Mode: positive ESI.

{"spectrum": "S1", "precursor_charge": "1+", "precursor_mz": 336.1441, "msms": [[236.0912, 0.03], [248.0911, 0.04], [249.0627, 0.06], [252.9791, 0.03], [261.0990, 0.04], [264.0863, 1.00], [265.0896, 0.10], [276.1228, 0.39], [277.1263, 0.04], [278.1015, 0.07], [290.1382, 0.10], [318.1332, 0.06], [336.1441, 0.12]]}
No confident formula. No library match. It comes off at 2.1 min.

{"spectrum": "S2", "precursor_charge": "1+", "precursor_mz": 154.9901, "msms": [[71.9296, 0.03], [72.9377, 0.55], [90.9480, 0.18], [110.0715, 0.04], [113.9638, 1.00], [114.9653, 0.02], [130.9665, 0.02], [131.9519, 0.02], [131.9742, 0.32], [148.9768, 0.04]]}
Reads as inorganic or metal-containing ion. Confidence 0.80. It comes off at 2.1 min.

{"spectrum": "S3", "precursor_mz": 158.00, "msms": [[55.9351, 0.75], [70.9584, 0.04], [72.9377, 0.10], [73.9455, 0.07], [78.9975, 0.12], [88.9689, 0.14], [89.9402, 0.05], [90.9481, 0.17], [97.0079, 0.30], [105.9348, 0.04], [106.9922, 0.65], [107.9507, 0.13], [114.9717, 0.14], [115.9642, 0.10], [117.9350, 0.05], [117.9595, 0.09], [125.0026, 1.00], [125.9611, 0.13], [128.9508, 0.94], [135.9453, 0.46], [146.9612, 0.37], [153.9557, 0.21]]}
Reads as inorganic or metal-containing ion. Confidence 0.80. It comes off at 2.1 min.

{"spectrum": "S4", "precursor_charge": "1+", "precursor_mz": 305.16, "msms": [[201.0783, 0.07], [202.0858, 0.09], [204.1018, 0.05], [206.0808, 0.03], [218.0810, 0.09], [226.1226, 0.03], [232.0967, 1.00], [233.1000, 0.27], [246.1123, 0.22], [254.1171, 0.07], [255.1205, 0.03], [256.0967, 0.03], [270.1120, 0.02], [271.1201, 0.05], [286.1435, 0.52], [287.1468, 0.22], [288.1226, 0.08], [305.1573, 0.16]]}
No confident formula. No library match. It comes off at 2.1 min.

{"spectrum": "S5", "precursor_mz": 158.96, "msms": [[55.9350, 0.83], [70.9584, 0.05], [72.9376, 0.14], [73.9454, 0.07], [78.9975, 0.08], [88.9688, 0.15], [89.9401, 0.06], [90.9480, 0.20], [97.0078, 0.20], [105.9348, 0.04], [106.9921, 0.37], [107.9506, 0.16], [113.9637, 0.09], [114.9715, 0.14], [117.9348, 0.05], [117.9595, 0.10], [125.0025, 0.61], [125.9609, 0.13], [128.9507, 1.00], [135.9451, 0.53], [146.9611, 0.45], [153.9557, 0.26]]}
Reads as inorganic or metal-containing ion. Confidence 0.80. It comes off at 2.2 min.

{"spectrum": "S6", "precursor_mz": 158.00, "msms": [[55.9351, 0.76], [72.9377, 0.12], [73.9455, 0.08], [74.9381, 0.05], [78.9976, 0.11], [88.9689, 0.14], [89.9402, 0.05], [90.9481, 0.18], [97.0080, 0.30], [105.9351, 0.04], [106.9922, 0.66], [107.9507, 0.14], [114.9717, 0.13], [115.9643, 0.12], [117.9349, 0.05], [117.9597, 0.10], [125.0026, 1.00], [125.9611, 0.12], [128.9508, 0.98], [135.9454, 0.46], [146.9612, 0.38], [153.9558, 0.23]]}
Reads as inorganic or metal-containing ion. Confidence 0.80. It comes off at 2.2 min.

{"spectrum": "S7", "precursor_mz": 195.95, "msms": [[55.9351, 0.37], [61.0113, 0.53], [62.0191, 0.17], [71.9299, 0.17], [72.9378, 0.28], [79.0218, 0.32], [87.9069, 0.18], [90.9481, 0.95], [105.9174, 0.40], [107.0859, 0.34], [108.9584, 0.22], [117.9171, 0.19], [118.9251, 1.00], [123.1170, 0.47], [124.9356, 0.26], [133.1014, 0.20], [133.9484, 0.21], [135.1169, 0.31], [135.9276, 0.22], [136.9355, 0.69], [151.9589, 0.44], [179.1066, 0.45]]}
Reads as iron adduct ion (FeC4H4N4S+). Confidence 0.97. It comes off at 2.2 min.

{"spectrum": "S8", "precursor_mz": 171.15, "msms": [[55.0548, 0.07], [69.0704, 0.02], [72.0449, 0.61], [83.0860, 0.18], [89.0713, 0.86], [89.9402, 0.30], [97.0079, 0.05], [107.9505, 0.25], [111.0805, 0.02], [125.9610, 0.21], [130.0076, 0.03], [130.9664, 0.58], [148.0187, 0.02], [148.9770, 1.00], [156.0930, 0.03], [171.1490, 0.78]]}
Fragments with one fitting formula: 89.0713 C3H9N2O+, 83.0860 C6H11+, 72.0449 C3H6NO+. No confident formula. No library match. It comes off at 2.2 min.

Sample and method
Organism: Euphorbiaceae
Mass spectrometer: Q-Exactive Plus
Study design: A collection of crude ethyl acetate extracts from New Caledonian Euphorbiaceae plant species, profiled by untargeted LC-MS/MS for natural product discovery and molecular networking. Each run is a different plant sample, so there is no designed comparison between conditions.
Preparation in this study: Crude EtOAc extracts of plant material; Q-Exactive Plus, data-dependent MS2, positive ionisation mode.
Sample: setting: New Caledonia; method: Q-Exactive Plus, ddMS2, positive mode; material: plant crude extract; extract: ethyl acetate
Study: New Caledonian Euphorbiaceae part1
Tags: euphorbiaceae, new-caledonia
